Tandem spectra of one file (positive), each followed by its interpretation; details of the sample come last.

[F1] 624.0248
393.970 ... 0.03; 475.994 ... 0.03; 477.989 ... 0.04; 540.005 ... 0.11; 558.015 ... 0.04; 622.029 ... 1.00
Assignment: Reads as inorganic or metal-containing ion. A better scan would help confirm this. It comes off at 0.0 min.

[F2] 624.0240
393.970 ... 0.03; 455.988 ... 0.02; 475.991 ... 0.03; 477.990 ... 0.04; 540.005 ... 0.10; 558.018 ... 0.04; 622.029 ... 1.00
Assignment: Reads as inorganic or metal-containing ion. A better scan would help confirm this. It comes off at 0.0 min.

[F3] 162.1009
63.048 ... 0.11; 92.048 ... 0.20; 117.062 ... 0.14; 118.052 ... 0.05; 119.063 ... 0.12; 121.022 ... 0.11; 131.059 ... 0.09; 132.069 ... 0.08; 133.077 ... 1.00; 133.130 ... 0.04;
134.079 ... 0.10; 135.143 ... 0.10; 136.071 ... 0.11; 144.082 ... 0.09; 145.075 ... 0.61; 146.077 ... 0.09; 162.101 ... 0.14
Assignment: [M+H]+ of C9H11N3; best candidate, uncertain: 2-(1H-benzimidazol-2-yl)ethanamine, NCCc1nc2ccccc2[nH]1. It comes off at 0.5 min.
Annotated peaks: 145.075: C9H9N2+ (loss of NH3); 133.077: C8H9N2+ (loss of CH3N); 131.059: C8H7N2+ (loss of CH5N); 92.048: C6H6N+ (loss of C3H6N2)
Candidates for C9H11N3 [M+H]+, with the chance of each: 2-(1H-benzimidazol-2-yl)ethanamine, NCCc1nc2ccccc2[nH]1, p=62%; none of these, p=38%

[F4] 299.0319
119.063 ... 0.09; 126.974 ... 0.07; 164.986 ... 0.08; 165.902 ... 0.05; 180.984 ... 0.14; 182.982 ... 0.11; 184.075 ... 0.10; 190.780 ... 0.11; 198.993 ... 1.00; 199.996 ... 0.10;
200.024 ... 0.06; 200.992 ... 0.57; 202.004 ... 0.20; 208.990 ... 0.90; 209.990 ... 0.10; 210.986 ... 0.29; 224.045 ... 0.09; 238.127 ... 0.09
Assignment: No annotation. It comes off at 0.5 min.

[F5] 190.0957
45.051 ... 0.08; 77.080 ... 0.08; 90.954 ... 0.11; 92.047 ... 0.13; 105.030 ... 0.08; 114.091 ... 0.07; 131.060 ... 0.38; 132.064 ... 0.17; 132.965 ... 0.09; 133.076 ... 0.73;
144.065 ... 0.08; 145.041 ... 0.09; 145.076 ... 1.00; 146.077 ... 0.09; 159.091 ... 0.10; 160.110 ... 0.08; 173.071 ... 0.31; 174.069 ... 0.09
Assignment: C10H12N3O+; most likely C10H11N3O as [M+H]+. No structure assigned. A better scan would help confirm this. It comes off at 0.6 min.
Annotated peaks: 173.071: C10H9N2O+ (loss of NH3); 145.076: C9H9N2+ (loss of CH3NO); 145.041: C8H5N2O+ (loss of C2H7N); 133.076: C8H9N2+ (loss of C2H3NO); 131.060: C8H7N2+ (loss of C2H5NO)

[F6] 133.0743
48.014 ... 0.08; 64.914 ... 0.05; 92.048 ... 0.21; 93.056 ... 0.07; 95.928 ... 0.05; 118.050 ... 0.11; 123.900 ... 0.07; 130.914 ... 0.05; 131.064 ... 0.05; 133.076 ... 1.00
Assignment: Ion formula probably C8H9N2+. It comes off at 0.7 min.

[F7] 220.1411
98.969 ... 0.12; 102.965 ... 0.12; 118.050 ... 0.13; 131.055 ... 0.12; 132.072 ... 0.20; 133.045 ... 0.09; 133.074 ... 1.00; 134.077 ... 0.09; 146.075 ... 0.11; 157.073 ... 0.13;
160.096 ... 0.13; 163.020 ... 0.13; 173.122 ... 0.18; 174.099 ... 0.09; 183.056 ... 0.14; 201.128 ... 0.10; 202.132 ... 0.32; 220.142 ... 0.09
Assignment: Ion formula probably C12H18N3O+. A better scan would help confirm this. Much of the strong signal is not assigned to this ion. It comes off at 0.7 min.

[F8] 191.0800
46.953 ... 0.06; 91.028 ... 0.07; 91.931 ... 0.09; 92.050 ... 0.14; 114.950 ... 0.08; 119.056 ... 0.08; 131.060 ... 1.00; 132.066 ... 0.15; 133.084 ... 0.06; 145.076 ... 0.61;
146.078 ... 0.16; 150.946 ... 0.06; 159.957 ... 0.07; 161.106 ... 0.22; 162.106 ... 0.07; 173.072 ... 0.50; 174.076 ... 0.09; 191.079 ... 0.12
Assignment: Best structure, with high confidence: Procodazole, O=C(O)CCc1nc2ccccc2[nH]1 (C10H10N2O2, [M+H]+). Likely class: Benzimidazoles. A better scan would help confirm this. It comes off at 0.7 min.
Annotated peaks: 173.072: C10H9N2O+ (loss of H2O); 145.076: C9H9N2+ (loss of CH2O2); 131.060: C8H7N2+ (piece *Cc1nc2ccccc2[nH]1); 92.050: C6H6N+ (loss of C4H5NO2); 91.028: C5H3N2+
Candidates for C10H10N2O2 [M+H]+, with the chance of each: Procodazole, O=C(O)CCc1nc2ccccc2[nH]1, p=93%; none of these, p=7%

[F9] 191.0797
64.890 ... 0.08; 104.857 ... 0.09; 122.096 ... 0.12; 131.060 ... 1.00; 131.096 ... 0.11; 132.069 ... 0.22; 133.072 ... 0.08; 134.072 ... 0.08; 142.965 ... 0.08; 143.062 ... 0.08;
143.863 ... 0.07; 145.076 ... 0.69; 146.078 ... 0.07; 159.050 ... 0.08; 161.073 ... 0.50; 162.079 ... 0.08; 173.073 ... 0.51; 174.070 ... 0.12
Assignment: Best structure, with high confidence: Procodazole, O=C(O)CCc1nc2ccccc2[nH]1 (C10H10N2O2, [M+H]+). Likely class: Benzimidazoles. A better scan would help confirm this. It comes off at 0.8 min.
Annotated peaks: 173.073: C10H9N2O+ (loss of H2O); 145.076: C9H9N2+ (loss of CH2O2); 143.062: C9H7N2+ (loss of CH4O2); 131.060: C8H7N2+ (piece *Cc1nc2ccccc2[nH]1)
Candidates for C10H10N2O2 [M+H]+, with the chance of each: Procodazole, O=C(O)CCc1nc2ccccc2[nH]1, p=93%; none of these, p=7%

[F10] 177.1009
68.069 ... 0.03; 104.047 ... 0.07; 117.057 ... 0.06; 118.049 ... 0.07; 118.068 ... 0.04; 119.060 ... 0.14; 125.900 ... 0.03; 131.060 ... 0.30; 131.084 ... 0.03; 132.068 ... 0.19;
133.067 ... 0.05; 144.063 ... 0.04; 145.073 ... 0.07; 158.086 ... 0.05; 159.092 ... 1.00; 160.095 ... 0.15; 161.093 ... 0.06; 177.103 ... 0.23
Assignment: C10H13N2O+; most likely C10H12N2O as [M+H]+. No structure assigned. A better scan would help confirm this. It comes off at 0.8 min.
Annotated peaks: 177.103: precursor; 159.092: C10H11N2+ (loss of H2O); 131.060: C8H7N2+ (loss of C2H6O); 119.060: C7H7N2+ (loss of C3H6O)
Candidates for C10H12N2O [M+H]+, with the chance of each: 3-(1H-benzimidazol-2-yl)propan-1-ol, OCCCc1nc2ccccc2[nH]1, p=22%; none of these, p=78%

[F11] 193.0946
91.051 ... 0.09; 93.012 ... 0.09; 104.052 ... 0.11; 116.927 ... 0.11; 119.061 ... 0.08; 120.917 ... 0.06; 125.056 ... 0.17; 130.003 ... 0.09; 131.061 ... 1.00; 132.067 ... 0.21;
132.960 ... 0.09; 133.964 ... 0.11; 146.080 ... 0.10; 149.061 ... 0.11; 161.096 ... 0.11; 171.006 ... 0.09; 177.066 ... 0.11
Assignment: Ion formula probably C10H13N2O2+. A better scan would help confirm this. It comes off at 0.9 min.
Annotated peaks: 177.066: C9H9N2O2+ (loss of CH4); 149.061: C9H9O2+ (loss of CH4N2); 131.061: C8H7N2+ (loss of C2H6O2); 119.061: C7H7N2+ (loss of C3H6O2); 91.051: C2H7N2O2+

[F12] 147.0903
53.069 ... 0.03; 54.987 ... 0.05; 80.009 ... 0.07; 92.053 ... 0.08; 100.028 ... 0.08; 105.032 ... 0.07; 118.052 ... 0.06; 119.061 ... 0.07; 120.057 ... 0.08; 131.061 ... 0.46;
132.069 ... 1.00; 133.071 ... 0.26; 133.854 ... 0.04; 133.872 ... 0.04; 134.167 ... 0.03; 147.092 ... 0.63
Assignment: Candidate ion formulas, none certain: C9H11N2+ (43% of fragment height). The first would be C9H10N2 as [M+H]+. Assuming C9H11N2+: main product ions: 131.061 C8H7N2+, 119.061 C7H7N2+. It comes off at 0.9 min.

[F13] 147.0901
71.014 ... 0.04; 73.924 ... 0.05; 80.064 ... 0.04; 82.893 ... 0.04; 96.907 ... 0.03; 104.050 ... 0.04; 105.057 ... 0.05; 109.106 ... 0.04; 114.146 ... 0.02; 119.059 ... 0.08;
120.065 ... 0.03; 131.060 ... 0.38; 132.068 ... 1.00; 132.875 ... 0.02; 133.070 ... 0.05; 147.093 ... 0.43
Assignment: [M+H]+ of C9H10N2; best candidate, uncertain: 2-Ethylbenzimidazole, CCc1nc2ccccc2[nH]1. It comes off at 1.0 min.
Annotated peaks: 147.093: precursor; 131.060: C8H7N2+ (loss of CH4); 119.059: C7H7N2+ (loss of C2H4); 104.050: C7H6N+ (loss of C2H5N)
Candidates for C9H10N2 [M+H]+, with the chance of each: 2-Ethylbenzimidazole, CCc1nc2ccccc2[nH]1, p=63%; none of these, p=37%

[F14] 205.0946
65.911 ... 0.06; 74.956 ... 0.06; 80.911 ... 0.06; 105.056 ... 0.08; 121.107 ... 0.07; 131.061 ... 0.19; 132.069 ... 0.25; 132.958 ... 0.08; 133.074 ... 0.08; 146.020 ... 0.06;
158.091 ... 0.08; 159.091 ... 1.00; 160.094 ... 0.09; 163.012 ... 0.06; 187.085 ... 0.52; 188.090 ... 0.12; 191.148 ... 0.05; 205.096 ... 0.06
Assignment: [M+H]+ of C11H12N2O2; best candidate, uncertain: 4-(1H-benzimidazol-2-yl)butanoic acid, O=C(O)CCCc1nc2ccccc2[nH]1. A better scan would help confirm this. It comes off at 1.0 min.
Annotated peaks: 205.096: precursor; 187.085: C11H11N2O+ (loss of H2O); 159.091: C10H11N2+ (loss of CH2O2); 131.061: C8H7N2+ (loss of C3H6O2)
Candidates for C11H12N2O2 [M+H]+, with the chance of each: 4-(1H-benzimidazol-2-yl)butanoic acid, O=C(O)CCCc1nc2ccccc2[nH]1, p=57%; 4-(1H-pyrrolo[3,2-c]pyridin-4-yl)butanoic acid, O=C(O)CCCc1nccc2[nH]ccc12, p=8%; none of these, p=35%

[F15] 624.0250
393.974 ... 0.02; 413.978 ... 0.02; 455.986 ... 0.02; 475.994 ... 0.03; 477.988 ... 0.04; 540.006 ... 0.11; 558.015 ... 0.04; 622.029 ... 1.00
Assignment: Reads as inorganic or metal-containing ion. A better scan would help confirm this. It comes off at 1.1 min.

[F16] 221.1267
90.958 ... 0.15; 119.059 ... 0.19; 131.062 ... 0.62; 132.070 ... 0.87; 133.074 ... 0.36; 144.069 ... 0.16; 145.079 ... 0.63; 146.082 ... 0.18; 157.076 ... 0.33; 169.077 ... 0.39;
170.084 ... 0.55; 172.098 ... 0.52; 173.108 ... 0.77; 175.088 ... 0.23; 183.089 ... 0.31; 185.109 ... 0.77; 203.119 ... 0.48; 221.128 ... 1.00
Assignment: Ion formula probably C12H17N2O2+. It comes off at 1.1 min.
Annotated peaks: 221.128: precursor; 203.119: C12H15N2O+ (loss of H2O); 185.109: C12H13N2+ (loss of 2 H2O); 175.088: C10H11N2O+ (loss of C2H6O); 173.108: C11H13N2+ (loss of CH4O2); 169.077: C11H9N2+ (loss of CH8O2); 157.076: C10H9N2+ (loss of C2H8O2); 131.062: C8H7N2+ (loss of C4H10O2); 119.059: C7H7N2+

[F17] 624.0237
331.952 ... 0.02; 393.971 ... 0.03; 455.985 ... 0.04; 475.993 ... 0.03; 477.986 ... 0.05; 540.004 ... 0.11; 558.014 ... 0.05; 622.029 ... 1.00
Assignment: Reads as inorganic or metal-containing ion. A better scan would help confirm this. It comes off at 1.1 min.

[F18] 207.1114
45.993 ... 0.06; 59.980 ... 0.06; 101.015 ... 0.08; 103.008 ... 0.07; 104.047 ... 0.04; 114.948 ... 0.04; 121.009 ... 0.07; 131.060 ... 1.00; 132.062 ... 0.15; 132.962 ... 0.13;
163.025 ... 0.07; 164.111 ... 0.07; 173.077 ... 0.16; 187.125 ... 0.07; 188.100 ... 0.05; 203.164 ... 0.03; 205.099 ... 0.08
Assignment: C11H15N2O2+; most likely C11H14N2O2 as [M+H]+. No structure assigned. A better scan would help confirm this. It comes off at 1.4 min.
Annotated peaks: 131.060: C8H7N2+ (loss of C3H8O2)

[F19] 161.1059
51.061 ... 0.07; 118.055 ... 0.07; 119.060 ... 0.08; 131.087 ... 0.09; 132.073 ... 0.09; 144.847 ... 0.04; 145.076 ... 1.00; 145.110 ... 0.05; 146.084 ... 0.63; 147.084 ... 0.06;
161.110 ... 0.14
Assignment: C10H13N2+; most likely C10H12N2 as [M+H]+. No structure assigned. It comes off at 1.5 min.
Annotated peaks: 145.076: C9H9N2+ (loss of CH4); 119.060: C7H7N2+ (loss of C3H6)

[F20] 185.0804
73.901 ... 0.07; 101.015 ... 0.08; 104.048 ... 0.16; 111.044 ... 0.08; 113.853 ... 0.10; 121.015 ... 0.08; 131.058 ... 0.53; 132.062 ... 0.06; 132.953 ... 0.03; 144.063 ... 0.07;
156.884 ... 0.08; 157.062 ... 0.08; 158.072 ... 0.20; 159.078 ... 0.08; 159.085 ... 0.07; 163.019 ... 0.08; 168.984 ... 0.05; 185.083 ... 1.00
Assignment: Ion formula probably C10H9N4+. A better scan would help confirm this. It comes off at 1.6 min.

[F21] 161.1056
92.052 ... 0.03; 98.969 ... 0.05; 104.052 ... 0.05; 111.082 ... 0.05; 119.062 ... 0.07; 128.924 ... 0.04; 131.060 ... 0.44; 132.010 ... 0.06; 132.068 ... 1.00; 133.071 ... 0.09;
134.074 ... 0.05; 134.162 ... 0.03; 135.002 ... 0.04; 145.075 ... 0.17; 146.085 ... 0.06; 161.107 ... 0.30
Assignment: C10H13N2+; most likely C10H12N2 as [M+H]+. No structure assigned. It comes off at 1.8 min.
Annotated peaks: 161.107: precursor; 145.075: C9H9N2+ (loss of CH4); 131.060: C8H7N2+ (loss of C2H6); 119.062: C7H7N2+ (loss of C3H6)
Candidates for C10H12N2 [M+H]+, with the chance of each: 2-propyl-1H-benzimidazole, CCCc1nc2ccccc2[nH]1, p=24%; none of these, p=76%

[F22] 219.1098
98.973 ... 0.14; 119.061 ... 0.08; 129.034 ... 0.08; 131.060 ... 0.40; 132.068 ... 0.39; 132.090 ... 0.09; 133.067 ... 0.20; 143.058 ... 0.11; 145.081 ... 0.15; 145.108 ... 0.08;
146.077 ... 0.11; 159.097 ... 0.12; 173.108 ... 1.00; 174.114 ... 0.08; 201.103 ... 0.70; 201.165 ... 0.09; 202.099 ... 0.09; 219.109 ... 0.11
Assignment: [M+H]+ of C12H14N2O2; best candidate, uncertain: 5-(1H-benzimidazol-2-yl)pentanoic acid, O=C(O)CCCCc1nc2ccccc2[nH]1. Likely class: Benzimidazoles. It comes off at 1.8 min.
Annotated peaks: 201.103: C12H13N2O+ (loss of H2O); 173.108: C11H13N2+ (loss of CH2O2); 131.060: C8H7N2+ (loss of C4H8O2); 129.034: C9H5O+ (loss of C3H10N2O); 119.061: C7H7N2+
Candidates for C12H14N2O2 [M+H]+, with the chance of each: 5-(1H-benzimidazol-2-yl)pentanoic acid, O=C(O)CCCCc1nc2ccccc2[nH]1, p=52%; 5-pyrazolo[1,5-a]pyridin-2-ylpentanoic acid, O=C(O)CCCCc1cc2ccccn2n1, p=3%; none of these, p=45%

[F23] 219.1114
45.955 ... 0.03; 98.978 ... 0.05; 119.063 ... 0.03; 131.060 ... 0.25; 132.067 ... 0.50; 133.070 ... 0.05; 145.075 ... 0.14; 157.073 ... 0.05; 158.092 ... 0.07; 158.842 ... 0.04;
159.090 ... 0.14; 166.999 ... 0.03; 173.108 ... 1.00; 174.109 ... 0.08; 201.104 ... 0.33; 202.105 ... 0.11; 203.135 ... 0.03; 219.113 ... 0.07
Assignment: [M+H]+ of C12H14N2O2; best candidate, uncertain: 5-(1H-benzimidazol-2-yl)pentanoic acid, O=C(O)CCCCc1nc2ccccc2[nH]1. Likely class: Benzimidazoles. It comes off at 1.8 min.
Annotated peaks: 219.113: precursor; 201.104: C12H13N2O+ (loss of H2O); 173.108: C11H13N2+ (loss of CH2O2); 159.090: C10H11N2+ (loss of C2H4O2); 145.075: C9H9N2+ (loss of C3H6O2); 131.060: C8H7N2+ (loss of C4H8O2)
Candidates for C12H14N2O2 [M+H]+, with the chance of each: 5-(1H-benzimidazol-2-yl)pentanoic acid, O=C(O)CCCCc1nc2ccccc2[nH]1, p=53%; 5-pyrazolo[1,5-a]pyridin-2-ylpentanoic acid, O=C(O)CCCCc1cc2ccccn2n1, p=3%; none of these, p=44%

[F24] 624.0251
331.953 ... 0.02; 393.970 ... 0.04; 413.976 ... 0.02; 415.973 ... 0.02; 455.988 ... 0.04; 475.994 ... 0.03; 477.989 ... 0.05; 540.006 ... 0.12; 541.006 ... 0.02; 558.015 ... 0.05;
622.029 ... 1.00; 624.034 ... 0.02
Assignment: Reads as inorganic or metal-containing ion. A better scan would help confirm this. It comes off at 2.1 min.

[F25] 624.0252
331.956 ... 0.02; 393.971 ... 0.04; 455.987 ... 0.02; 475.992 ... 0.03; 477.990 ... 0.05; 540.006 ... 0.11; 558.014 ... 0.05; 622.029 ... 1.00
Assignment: Reads as inorganic or metal-containing ion. A better scan would help confirm this. It comes off at 2.1 min.

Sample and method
MS platform: impact
Preparation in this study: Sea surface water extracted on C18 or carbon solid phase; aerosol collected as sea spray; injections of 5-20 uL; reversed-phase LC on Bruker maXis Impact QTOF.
Material: sea surface water
Extract: C18 solid-phase filter
Method: injection 20 uL
Project: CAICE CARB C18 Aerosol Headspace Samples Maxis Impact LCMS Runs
Keywords: CAICE
